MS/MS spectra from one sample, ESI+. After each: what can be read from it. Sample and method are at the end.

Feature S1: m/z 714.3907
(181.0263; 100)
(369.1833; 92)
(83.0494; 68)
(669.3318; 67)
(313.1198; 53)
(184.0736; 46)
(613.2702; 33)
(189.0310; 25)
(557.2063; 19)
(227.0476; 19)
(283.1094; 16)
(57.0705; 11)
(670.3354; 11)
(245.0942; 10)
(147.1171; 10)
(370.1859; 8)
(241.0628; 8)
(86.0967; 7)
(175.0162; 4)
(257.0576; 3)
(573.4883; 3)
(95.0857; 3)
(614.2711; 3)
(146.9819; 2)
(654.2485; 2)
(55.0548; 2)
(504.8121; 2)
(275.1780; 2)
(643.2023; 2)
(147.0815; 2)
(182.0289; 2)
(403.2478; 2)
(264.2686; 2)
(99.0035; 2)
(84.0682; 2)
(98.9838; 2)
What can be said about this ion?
Precursor loses C2H7N to 669.3318. Fragments with one fitting formula: 147.1171 C11H15+, 86.0967 C5H12N+, 83.0494 C5H7O+, 57.0705 C4H9+. Observed at 8.0 min.

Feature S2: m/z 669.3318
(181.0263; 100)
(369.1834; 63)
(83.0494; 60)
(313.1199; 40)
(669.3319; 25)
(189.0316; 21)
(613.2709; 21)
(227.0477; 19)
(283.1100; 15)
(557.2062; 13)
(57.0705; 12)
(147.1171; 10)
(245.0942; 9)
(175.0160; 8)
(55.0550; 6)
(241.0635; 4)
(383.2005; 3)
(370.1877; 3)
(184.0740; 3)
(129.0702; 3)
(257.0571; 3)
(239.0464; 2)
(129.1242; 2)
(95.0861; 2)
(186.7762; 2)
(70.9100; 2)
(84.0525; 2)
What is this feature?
Likely formula C34H54O9P2 ([M+H]+, ion C34H55O9P2+). Observed at 8.0 min.
Candidates for C34H54O9P2 [M+H]+, with the chance of each: COP(=O)(OCC1(CO)COP(=O)(Oc2ccc(C(C)(C)C)cc2C(C)(C)C)OC1)Oc1ccc(C(C)(C)C)cc1C(C)(C)C (in silico) (0.19) | not listed (0.81)
Annotated peaks: 669.3319: precursor | 613.2709: C30H47O9P2+ loss of C4H8 | 557.2062: C26H39O9P2+ | 369.1834: C19H30O5P+ | 313.1199: C15H22O5P+ | 283.1100: C14H20O4P+ | 245.0942: C11H18O4P+ | 227.0477: C10H12O4P+ | 189.0316: C7H10O4P+ | 181.0263: C5H10O5P+ | 175.0160: C6H8O4P+ | 147.1171: C11H15+ | 83.0494: C5H7O+ | 57.0705: C4H9+ | 55.0550: C4H7+

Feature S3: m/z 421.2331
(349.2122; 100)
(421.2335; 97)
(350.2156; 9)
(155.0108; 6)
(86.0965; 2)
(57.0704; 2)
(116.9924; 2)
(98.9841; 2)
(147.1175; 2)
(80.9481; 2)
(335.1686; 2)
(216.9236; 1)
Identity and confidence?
Ion formula probably C18H39NaO7P+. This scan alone may not settle the call. Observed at 8.1 min.
Candidates for C18H39O7P [M+Na]+, with the chance of each: Tri(butoxyethyl)phosphate, CCCCOCCOP(=O)(OCCOCCCC)OCCOCCCC (0.11) | not listed (0.89)
Annotated peaks: 421.2335: precursor | 349.2122: C15H35NaO5P+ loss of C3H4O2

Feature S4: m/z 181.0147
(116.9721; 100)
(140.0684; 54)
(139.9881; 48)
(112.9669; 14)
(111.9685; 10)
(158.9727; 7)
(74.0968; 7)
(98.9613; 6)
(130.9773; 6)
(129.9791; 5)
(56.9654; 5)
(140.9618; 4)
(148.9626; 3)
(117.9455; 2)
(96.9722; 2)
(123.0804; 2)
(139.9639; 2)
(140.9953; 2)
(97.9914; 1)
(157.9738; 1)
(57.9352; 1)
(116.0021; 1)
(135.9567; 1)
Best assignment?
Likely inorganic or metal-containing ion. Observed at 8.1 min.

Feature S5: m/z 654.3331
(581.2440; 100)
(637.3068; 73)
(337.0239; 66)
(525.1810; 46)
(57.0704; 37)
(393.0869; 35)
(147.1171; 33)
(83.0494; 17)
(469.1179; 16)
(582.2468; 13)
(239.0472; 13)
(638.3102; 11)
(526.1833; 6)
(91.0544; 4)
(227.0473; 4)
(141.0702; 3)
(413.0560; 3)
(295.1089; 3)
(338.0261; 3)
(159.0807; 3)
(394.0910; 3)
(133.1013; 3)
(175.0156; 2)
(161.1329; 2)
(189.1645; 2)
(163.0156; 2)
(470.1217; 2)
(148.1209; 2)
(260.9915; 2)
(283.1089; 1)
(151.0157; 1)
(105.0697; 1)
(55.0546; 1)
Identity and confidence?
Tentatively CC(C)(C)c1ccc(OP2(=O)OCC3(CO2)COP(=O)(Oc2ccc(C(C)(C)C)cc2C(C)(C)C)OC3)c(C(C)(C)C)c1 (C33H50O8P2, [M+NH4]+). Class: Organic phosphoric acids and derivatives. Observed at 8.1 min.
Candidates for C33H50O8P2 [M+NH4]+, with the chance of each: CC(C)(C)c1ccc(OP2(=O)OCC3(CO2)COP(=O)(Oc2ccc(C(C)(C)C)cc2C(C)(C)C)OC3)c(C(C)(C)C)c1 (0.64) | not listed (0.36)
Annotated peaks: 637.3068: C33H51O8P2+ loss of NH3 | 581.2440: C29H43O8P2+ loss of C4H11N | 525.1810: C25H35O8P2+ | 469.1179: C21H27O8P2+ | 393.0869: C15H23O8P2+ | 337.0239: C11H15O8P2+ | 239.0472: C11H12O4P+ | 147.1171: C11H15+ | 83.0494: C5H7O+ | 57.0704: C4H9+

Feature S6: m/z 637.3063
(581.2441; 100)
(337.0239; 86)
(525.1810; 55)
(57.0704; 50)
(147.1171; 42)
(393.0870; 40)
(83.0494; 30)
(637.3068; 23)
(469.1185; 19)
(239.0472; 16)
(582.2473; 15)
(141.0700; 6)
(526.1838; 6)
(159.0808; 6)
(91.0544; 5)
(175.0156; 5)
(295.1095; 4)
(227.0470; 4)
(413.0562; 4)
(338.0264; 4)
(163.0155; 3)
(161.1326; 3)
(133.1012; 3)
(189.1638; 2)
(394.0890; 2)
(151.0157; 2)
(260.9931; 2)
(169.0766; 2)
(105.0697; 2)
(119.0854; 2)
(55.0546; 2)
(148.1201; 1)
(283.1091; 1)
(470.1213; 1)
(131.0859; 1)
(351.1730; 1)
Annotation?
Ion formula probably C33H51O8P2+. Observed at 8.1 min.
Candidates for C33H50O8P2 [M+H]+, with the chance of each: CC(C)(C)c1ccc(OP2(=O)OCC3(CO2)COP(=O)(Oc2ccc(C(C)(C)C)cc2C(C)(C)C)OC3)c(C(C)(C)C)c1 (0.49) | not listed (0.51)
Annotated peaks: 637.3068: precursor | 581.2441: C29H43O8P2+ loss of C4H8 | 525.1810: C25H35O8P2+ | 469.1185: C21H27O8P2+ | 413.0562: C17H19O8P2+ | 393.0870: C15H23O8P2+ | 337.0239: C11H15O8P2+ | 295.1095: C15H20O4P+ | 239.0472: C11H12O4P+ | 227.0470: C10H12O4P+ | 175.0156: C6H8O4P+ | 159.0808: C11H11O+ | 147.1171: C11H15+ | 141.0700: C11H9+ | 91.0544: C7H7+ | 83.0494: C5H7O+ | 57.0704: C4H9+

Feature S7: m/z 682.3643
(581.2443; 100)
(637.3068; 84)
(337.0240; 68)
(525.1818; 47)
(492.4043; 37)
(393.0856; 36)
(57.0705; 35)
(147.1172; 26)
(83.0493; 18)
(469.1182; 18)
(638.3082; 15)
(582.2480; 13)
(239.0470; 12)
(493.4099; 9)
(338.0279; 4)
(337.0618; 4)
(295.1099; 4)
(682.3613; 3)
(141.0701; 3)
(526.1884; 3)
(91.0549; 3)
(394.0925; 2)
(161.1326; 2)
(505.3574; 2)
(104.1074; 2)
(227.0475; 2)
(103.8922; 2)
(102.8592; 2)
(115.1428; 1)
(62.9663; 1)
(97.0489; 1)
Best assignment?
Precursor loses C2H7N to 637.3068. Fragments with one fitting formula: 147.1172 C11H15+, 83.0493 C5H7O+, 57.0705 C4H9+. Observed at 8.1 min.

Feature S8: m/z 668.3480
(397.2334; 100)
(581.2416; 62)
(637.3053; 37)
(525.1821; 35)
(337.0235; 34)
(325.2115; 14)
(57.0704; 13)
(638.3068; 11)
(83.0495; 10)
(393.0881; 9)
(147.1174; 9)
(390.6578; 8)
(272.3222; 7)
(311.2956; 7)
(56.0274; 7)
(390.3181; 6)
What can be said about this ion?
Ion formula probably C34H56NO8P2+. This ion alone may not settle the call. Observed at 8.1 min.
Annotated peaks: 637.3053: C33H51O8P2+ loss of CH5N | 581.2416: C29H43O8P2+ loss of C5H13N | 525.1821: C25H35O8P2+ | 393.0881: C15H23O8P2+ | 337.0235: C11H15O8P2+ | 311.2956: C20H39O2+ | 147.1174: C11H15+ | 83.0495: C5H7O+ | 57.0704: C4H9+

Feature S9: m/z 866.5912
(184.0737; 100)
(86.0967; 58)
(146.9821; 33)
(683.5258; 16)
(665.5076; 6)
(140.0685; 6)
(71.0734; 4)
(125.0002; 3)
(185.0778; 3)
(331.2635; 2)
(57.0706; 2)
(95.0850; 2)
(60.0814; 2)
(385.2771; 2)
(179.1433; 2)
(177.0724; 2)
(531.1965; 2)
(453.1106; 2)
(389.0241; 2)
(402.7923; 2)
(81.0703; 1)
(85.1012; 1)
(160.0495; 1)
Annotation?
Tentatively the lipid PC 40:6;O2 (C48H84NO10P, [M+H]+). Observed at 8.1 min.
Annotated peaks: 184.0737: C5H15NO4P+ | 86.0967: C5H12N+

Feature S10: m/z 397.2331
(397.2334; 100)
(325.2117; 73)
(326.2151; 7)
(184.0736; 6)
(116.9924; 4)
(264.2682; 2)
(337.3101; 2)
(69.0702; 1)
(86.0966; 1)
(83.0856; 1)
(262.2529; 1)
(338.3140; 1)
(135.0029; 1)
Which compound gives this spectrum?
Candidate ion formulas, none certain: C20H33N2O6+, score 0.18. Observed at 8.1 min.

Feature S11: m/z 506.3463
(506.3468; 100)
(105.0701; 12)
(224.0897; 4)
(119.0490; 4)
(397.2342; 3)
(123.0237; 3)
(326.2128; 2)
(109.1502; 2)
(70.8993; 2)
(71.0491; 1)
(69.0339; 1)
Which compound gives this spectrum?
Likely formula C27H49NO6 ([M+Na]+, ion C27H49NNaO6+). This ion alone may not settle the call. Observed at 8.1 min.
Annotated peaks: 506.3468: precursor | 224.0897: C9H15NNaO4+ | 119.0490: C8H7O+ | 105.0701: C8H9+ | 71.0491: C4H7O+ | 69.0339: C4H5O+

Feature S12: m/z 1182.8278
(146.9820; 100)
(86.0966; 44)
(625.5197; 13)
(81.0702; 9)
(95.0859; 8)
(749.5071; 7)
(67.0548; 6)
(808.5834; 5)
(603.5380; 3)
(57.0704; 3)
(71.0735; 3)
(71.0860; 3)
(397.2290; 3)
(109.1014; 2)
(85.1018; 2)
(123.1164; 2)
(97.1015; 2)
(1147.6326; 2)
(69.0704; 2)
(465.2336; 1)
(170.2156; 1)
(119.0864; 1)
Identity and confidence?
Fragments with one fitting formula: 95.0859 C7H11+, 86.0966 C5H12N+, 81.0702 C6H9+, 67.0548 C5H7+. Observed at 8.2 min.

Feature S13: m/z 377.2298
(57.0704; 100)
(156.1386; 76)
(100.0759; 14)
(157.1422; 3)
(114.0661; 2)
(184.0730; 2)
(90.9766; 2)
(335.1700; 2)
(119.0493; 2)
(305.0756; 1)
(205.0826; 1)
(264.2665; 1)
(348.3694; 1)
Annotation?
Fragments with one fitting formula: 156.1386 C9H18NO+, 100.0759 C5H10NO+, 57.0704 C4H9+. Observed at 8.2 min.

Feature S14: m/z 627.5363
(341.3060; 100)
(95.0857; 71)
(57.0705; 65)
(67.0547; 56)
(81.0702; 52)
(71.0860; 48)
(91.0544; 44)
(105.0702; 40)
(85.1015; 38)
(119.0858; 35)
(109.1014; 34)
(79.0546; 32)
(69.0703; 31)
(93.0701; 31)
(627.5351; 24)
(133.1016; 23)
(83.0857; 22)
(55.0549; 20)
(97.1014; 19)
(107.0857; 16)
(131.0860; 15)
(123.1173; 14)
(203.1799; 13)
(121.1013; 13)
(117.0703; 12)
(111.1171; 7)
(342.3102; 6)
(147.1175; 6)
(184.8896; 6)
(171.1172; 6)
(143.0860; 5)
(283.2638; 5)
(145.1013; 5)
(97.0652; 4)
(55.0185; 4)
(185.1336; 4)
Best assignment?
Ion formula probably C41H71O4+. Observed at 8.2 min.
Annotated peaks: 627.5351: precursor | 341.3060: C21H41O3+ | 283.2638: C18H35O2+ | 203.1799: C15H23+ | 171.1172: C13H15+ | 147.1175: C11H15+ | 145.1013: C11H13+ | 143.0860: C11H11+ | 133.1016: C10H13+ | 131.0860: C10H11+ | 123.1173: C9H15+ | 121.1013: C9H13+ | 119.0858: C9H11+ | 117.0703: C9H9+ | 111.1171: C8H15+ | 109.1014: C8H13+ | 107.0857: C8H11+ | 105.0702: C8H9+ | 97.1014: C7H13+ | 97.0652: C6H9O+ | 95.0857: C7H11+ | 93.0701: C7H9+ | 91.0544: C7H7+ | 85.1015: C6H13+ | 83.0857: C6H11+ | 81.0702: C6H9+ | 79.0546: C6H7+ | 71.0860: C5H11+ | 69.0703: C5H9+ | 67.0547: C5H7+ | 57.0705: C4H9+ | 55.0549: C4H7+

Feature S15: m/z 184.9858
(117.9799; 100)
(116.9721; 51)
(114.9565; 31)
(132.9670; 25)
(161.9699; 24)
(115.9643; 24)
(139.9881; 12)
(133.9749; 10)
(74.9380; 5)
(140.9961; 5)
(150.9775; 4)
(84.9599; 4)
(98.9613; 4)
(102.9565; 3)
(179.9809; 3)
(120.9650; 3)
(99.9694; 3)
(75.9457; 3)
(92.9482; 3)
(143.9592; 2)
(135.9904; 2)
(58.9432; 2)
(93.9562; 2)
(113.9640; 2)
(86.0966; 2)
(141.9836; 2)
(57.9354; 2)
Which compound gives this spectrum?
Likely inorganic or metal-containing ion. Observed at 8.2 min.

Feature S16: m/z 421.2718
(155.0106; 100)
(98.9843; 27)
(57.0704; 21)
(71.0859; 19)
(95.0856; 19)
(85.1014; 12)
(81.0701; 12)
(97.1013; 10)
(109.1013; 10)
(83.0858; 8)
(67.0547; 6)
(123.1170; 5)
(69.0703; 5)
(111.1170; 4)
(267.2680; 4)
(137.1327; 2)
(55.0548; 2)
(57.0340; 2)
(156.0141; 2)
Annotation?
Ion formula probably C21H42O6P+. Class: Glycerophospholipids. Observed at 8.2 min.
Candidates for C21H41O6P [M+H]+, with the chance of each: CPA(18:0/0:0), CCCCCCCCCCCCCCCCCC(=O)OCC1COP(=O)(O)O1 (0.41) | not listed (0.59)
Annotated peaks: 155.0106: C3H8O5P+ | 123.1170: C9H15+ | 111.1170: C8H15+ | 109.1013: C8H13+ | 98.9843: H4O4P+ | 97.1013: C7H13+ | 95.0856: C7H11+ | 85.1014: C6H13+ | 83.0858: C6H11+ | 81.0701: C6H9+ | 71.0859: C5H11+ | 69.0703: C5H9+ | 67.0547: C5H7+ | 57.0704: C4H9+
